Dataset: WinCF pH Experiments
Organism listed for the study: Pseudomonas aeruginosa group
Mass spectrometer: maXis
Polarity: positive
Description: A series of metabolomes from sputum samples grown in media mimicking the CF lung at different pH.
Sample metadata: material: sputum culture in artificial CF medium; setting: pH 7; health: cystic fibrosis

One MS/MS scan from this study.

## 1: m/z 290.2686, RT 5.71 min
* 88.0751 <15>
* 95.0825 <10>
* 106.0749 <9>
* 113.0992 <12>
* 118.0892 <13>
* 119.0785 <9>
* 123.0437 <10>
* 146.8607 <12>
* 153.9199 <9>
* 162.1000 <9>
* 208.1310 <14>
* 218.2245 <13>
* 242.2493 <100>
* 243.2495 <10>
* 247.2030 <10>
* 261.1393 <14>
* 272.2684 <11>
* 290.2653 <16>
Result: Tentative composition C16H36NO3+.
